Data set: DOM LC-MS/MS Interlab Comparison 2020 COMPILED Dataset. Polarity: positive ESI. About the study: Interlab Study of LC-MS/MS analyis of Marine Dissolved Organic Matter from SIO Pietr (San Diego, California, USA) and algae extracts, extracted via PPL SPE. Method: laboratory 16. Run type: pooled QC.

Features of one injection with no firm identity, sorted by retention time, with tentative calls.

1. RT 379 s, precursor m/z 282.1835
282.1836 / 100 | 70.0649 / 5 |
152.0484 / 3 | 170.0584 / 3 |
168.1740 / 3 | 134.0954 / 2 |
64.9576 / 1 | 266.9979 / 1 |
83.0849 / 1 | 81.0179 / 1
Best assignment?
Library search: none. No formula scored well.

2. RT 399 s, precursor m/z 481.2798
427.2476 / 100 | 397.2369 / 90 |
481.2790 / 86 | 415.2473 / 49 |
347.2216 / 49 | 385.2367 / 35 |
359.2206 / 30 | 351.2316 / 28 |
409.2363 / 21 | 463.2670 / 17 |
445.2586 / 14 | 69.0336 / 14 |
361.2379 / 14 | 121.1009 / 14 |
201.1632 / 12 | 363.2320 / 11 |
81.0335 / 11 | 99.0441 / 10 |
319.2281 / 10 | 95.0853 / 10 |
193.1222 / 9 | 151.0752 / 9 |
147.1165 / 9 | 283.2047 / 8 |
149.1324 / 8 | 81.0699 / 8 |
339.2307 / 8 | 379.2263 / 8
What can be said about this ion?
Tentative composition C26H41O8+. Confidence 0.81.
Peak assignments: 481.2790 = C26H41O8+ (precursor); 463.2670 = C26H39O7+ (H2O lost); 445.2586 = C26H37O6+ (2 H2O lost); 427.2476 = C26H35O5+ (3 H2O lost); 415.2473 = C25H35O5+ (CH6O3 lost); 409.2363 = C26H33O4+ (H8O4 lost); 397.2369 = C25H33O4+ (CH8O4 lost); 385.2367 = C24H33O4+ (C2H8O4 lost); 379.2263 = C25H31O3+ (CH10O5 lost); 363.2320 = C25H31O2+ (CH10O6 lost); 359.2206 = C22H31O4+ (C4H10O4 lost); 351.2316 = C24H31O2+ (C2H10O6 lost); 347.2216 = C21H31O4+ (C5H10O4 lost); 339.2307 = C23H31O2+ (C3H10O6 lost); 283.2047 = C20H27O+ (C6H14O7 lost); 201.1632 = C15H21+; 193.1222 = C12H17O2+; 151.0752 = C9H11O2+; 149.1324 = C11H17+; 147.1165 = C11H15+; 121.1009 = C9H13+; 99.0441 = C5H7O2+; 95.0853 = C7H11+; 81.0699 = C6H9+; 81.0335 = C5H5O+; 69.0336 = C4H5O+

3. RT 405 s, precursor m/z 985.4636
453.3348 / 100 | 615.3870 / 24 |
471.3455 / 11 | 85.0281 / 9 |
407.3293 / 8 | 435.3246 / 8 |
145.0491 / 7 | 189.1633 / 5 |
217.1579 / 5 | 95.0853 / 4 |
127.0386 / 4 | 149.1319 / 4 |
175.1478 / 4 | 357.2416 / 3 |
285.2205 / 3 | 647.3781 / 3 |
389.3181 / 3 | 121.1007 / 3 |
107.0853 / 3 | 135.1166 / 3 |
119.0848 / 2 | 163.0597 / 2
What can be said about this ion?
Tentatively CC1(C(=O)OC2OC(CO)C(O)C(O)C2O)CCC2(C)CCC3(C)C(=CC(=O)C4C5(C)CCC(OC6OC(C(=O)O)C(O)C(O)C6OC6OC(C(=O)O)C(O)C(O)C6O)C(C)(C)C5CCC43C)C2C1 or a related isomer (C48H72O21, [M+H]+). Confidence 0.52.
Candidates for C48H72O21 [M+H]+, with the chance of each: CC1(C(=O)OC2OC(CO)C(O)C(O)C2O)CCC2(C)CCC3(C)C(=CC(=O)C4C5(C)CCC(OC6OC(C(=O)O)C(O)C(O)C6OC6OC(C(=O)O)C(O)C(O)C6O)C(C)(C)C5CCC43C)C2C1 0.32; CC1(C(=O)O)CCC2(C)CCC3(C)C(=CC(=O)C4C5(C)CCC(OC6OC(C(=O)O)C(O)C(O)C6OC6OC(C(=O)O)C(O)C(O)C6OC6OC(CO)C(O)C(O)C6O)C(C)(C)C5CCC43C)C2C1 0.06; other 0.62
Peak assignments: 615.3870 = C36H55O8+; 471.3455 = C30H47O4+; 453.3348 = C30H45O3+; 435.3246 = C30H43O2+; 407.3293 = C29H43O+; 217.1579 = C15H21O+; 189.1633 = C14H21+; 145.0491 = C6H9O4+; 127.0386 = C6H7O3+; 95.0853 = C7H11+; 85.0281 = C4H5O2+

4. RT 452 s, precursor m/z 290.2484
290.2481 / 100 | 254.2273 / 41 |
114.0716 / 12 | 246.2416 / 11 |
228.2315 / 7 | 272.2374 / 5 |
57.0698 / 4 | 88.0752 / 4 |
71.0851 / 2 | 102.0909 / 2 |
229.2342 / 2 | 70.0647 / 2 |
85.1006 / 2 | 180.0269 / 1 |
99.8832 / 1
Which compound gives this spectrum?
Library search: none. No formula scored well. Mass differences fit H2O to 272.2374, 2 H2O to 254.2273.

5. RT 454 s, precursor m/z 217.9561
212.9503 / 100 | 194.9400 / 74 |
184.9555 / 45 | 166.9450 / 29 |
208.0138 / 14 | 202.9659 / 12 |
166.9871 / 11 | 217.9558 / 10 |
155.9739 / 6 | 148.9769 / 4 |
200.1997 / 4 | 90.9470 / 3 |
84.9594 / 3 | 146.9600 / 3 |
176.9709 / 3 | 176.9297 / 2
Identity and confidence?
Reads as inorganic or metal-containing ion. Confidence 0.80.

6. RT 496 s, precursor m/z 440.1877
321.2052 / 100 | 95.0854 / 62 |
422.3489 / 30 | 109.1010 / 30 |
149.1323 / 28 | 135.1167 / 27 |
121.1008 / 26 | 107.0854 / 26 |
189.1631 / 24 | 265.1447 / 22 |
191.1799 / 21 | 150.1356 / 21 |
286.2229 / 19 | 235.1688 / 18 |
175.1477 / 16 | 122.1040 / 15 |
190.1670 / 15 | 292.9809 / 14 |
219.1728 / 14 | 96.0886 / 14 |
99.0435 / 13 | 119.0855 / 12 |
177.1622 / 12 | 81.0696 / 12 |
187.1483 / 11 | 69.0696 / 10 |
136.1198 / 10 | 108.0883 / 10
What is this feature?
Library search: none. No formula scored well.

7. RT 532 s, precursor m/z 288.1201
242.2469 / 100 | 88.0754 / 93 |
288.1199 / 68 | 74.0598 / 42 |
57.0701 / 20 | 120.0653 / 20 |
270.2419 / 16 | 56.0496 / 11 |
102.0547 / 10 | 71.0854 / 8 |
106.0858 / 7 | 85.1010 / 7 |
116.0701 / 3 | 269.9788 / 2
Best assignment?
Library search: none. No formula scored well.

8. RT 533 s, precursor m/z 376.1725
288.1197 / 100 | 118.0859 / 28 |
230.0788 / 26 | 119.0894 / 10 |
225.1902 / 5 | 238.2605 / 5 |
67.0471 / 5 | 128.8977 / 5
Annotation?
Tentative composition C18H27NNaO6+. Confidence 0.77.
Peak assignments: 288.1197 = C14H19NNaO4+ (C4H8O2 lost); 230.0788 = C11H13NNaO3+ (C7H14O3 lost); 118.0859 = C5H12NO2+
